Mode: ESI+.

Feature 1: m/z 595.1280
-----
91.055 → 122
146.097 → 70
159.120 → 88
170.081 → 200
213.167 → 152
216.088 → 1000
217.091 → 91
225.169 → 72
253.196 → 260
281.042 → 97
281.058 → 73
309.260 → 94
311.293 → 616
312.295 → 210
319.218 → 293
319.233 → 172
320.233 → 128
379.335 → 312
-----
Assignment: Small ions: 146.097 C10H12N+, 91.055 C7H7+. Eluted at 7.2 min.

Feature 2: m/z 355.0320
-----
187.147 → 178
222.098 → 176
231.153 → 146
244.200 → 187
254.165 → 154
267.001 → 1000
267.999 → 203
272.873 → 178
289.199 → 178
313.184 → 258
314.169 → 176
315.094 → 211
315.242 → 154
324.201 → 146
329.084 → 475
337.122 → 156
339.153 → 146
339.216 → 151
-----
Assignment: Likely siloxane background ion. A better scan would help confirm this. Eluted at 7.2 min.

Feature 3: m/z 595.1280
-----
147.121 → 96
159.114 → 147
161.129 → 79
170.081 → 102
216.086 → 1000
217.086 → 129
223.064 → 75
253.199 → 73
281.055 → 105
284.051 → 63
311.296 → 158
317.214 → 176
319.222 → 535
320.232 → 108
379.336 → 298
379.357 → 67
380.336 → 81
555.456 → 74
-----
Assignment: Small ions: 161.129 C7H17N2O2+, 159.114 C7H15N2O2+. Eluted at 7.3 min.

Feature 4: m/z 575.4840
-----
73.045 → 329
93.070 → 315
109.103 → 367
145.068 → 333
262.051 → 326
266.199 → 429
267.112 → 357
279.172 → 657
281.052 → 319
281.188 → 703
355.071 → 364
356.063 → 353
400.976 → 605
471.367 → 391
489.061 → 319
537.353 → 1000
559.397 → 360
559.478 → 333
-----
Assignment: Small ions: 93.070 C7H9+. Eluted at 7.3 min.

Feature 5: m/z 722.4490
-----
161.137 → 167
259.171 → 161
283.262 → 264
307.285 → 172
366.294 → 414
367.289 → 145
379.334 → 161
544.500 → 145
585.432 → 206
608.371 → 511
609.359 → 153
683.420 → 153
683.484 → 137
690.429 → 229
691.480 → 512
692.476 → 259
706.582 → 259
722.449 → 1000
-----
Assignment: Ion formula probably C38H61N5NaO7+. A better scan would help confirm this. Eluted at 7.3 min.
Fragment ions: 259.171 C17H23O2+; 366.294 C26H38O+•; 367.289 C25H37NO+•; 722.449 precursor

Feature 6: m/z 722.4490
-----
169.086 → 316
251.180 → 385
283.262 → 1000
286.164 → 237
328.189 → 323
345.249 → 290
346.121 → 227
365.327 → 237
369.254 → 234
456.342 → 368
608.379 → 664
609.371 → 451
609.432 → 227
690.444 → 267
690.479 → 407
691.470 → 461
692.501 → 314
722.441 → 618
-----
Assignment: Ion formula probably C38H61N5NaO7+. A better scan would help confirm this. Eluted at 7.3 min.
Fragment ions: 169.086 C9H13O3+; 251.180 C19H23+; 328.189 C18H27NNaO3+; 365.327 C19H42N4NaO+; 369.254 C23H33N2O2+; 608.379 C32H51N5NaO5+; 722.441 precursor

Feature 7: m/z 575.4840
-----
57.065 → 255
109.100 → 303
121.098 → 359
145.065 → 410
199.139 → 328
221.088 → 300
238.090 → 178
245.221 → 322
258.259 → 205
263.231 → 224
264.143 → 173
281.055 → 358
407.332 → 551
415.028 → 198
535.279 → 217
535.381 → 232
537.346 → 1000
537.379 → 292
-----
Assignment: Small ions: 121.098 C4H13N2O2+. Eluted at 7.3 min.

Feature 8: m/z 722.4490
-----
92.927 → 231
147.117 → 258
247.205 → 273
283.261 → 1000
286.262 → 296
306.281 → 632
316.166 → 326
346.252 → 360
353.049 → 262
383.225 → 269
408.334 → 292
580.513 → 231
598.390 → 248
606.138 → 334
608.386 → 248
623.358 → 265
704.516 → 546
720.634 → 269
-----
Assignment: Ion formula probably C38H61N5NaO7+. A better scan would help confirm this. Eluted at 7.3 min.
Fragment ions: 147.117 C11H15+; 306.281 C20H36NO+; 316.166 C17H22N3O3+; 346.252 C23H33NNa+; 353.049 C14H10N4NaO6+; 383.225 C25H27N4+

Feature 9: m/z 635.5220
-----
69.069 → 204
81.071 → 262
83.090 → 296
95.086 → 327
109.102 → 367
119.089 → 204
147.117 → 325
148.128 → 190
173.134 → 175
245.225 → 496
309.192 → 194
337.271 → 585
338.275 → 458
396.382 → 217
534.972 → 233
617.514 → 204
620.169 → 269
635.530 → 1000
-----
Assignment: Small ions: 147.117 C11H15+, 109.102 C8H13+, 95.086 C7H11+, 81.071 C6H9+, 69.069 C5H9+. Eluted at 7.3 min.

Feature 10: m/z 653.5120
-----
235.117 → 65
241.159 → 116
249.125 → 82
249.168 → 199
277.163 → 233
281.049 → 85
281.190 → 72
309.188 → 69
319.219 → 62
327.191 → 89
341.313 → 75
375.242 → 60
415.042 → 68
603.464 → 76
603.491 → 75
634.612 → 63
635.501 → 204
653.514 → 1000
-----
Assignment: Precursor loses H2O to 635.501. Eluted at 7.3 min.

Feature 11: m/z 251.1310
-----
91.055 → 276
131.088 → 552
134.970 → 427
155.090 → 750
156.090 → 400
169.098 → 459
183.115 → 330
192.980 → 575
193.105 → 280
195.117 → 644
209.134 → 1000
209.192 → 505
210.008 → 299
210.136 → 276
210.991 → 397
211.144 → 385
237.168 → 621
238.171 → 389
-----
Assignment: Small ions: 91.055 C7H7+. Possible markers: 91.055 (benzyl or tropylium). Eluted at 7.3 min.

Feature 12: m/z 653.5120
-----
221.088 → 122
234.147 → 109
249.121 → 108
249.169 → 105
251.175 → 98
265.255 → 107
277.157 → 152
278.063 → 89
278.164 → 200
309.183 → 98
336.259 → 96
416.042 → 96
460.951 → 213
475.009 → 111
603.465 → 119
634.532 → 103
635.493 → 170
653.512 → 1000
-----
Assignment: Ion formula probably C40H70NaO5+. This ion alone may not settle the call. Eluted at 7.3 min.

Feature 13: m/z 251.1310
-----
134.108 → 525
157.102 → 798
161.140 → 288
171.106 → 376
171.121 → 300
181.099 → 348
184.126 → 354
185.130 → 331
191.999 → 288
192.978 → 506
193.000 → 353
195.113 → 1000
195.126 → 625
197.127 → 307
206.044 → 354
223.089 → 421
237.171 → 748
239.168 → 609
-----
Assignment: Small ions: 157.102 C12H13+. Eluted at 7.3 min.

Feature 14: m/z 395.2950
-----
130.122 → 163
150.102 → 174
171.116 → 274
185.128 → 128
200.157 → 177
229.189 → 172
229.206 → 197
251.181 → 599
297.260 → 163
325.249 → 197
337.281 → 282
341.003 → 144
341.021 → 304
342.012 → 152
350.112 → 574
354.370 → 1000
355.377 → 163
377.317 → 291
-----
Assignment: Small ions: 150.102 C8H12N3+. Eluted at 7.3 min.

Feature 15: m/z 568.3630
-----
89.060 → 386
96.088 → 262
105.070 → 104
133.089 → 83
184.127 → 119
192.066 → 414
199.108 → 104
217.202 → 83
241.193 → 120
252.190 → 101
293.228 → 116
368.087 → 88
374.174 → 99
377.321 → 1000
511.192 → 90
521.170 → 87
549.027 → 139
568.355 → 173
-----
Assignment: Small ions: 105.070 C8H9+, 89.060 C4H9O2+. Possible markers: 89.060 (polyethylene glycol unit). Eluted at 7.3 min.

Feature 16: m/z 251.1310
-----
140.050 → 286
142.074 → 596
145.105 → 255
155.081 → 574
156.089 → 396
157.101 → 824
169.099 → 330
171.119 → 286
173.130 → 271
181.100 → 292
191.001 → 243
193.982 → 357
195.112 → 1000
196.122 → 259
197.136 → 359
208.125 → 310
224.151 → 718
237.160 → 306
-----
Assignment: Precursor loses HNCO to 208.125. Small ions: 157.101 C12H13+. Eluted at 7.3 min.

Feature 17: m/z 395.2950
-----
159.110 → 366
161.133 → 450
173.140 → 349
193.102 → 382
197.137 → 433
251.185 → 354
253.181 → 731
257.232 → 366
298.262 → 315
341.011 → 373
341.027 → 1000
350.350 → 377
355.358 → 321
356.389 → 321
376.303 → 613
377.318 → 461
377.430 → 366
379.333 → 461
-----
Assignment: Small ions: 173.140 C7H17N4O+, 161.133 C12H17+. Eluted at 7.4 min.

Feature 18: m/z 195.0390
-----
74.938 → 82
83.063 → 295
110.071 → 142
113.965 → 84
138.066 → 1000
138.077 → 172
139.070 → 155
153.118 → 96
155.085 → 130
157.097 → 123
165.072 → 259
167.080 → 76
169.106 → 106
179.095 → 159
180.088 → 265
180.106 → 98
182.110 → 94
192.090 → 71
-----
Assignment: Not annotated. Eluted at 7.4 min.

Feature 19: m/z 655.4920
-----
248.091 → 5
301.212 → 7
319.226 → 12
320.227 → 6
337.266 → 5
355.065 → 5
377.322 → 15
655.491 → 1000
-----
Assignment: Ion formula probably C39H68NaO6+. A better scan would help confirm this. Eluted at 7.4 min.

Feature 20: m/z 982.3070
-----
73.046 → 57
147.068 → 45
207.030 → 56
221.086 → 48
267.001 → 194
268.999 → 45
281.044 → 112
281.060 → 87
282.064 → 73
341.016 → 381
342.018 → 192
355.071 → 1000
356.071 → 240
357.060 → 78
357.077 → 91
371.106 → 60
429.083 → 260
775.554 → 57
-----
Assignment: Likely siloxane background ion. Eluted at 7.4 min.

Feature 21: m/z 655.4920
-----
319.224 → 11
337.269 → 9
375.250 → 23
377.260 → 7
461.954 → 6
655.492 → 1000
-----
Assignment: Ion formula probably C39H68NaO6+. Eluted at 7.4 min.
Fragment ions: 319.224 C18H32NaO3+; 375.250 C21H36NaO4+; 655.492 precursor

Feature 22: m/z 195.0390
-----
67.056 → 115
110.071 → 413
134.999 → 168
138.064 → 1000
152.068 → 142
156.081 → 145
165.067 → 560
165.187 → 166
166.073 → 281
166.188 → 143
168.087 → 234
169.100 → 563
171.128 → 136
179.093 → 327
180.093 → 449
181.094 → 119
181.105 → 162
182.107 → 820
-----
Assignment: No confident match or formula. Eluted at 7.4 min.

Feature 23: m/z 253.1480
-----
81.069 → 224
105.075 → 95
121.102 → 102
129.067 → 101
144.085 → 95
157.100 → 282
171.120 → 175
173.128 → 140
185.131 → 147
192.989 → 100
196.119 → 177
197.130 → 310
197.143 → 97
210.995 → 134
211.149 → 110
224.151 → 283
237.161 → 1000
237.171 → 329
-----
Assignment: Small ions: 81.069 C6H9+. Eluted at 7.4 min.

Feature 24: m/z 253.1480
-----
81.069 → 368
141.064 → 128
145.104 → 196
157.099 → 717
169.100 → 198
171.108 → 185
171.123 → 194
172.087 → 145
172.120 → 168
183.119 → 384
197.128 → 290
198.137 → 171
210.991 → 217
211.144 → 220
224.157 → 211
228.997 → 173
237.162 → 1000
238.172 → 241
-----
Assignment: Unknown. Eluted at 7.5 min.

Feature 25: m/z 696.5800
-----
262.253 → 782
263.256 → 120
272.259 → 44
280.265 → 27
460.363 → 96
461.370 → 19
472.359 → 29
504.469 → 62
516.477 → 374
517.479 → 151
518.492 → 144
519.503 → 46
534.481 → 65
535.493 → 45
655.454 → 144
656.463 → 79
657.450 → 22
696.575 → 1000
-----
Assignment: Ion formula probably C41H78NO7+. Eluted at 7.5 min.
Fragment ions: 262.253 C18H32N+; 272.259 C16H34NO2+; 460.363 C25H50NO6+; 518.492 C34H64NO2+; 696.575 precursor

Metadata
Instrument: Xevo TQ MS
Study design: Pure cultures of the hyperparasitic fungus Lecanicillium psalliotae were grown on different solid substrates (oats, brown rice, white rice, coffee) to compare their metabolite profiles. Runs include blanks and a pooled QC.
Sample: run type: pooled QC
Study: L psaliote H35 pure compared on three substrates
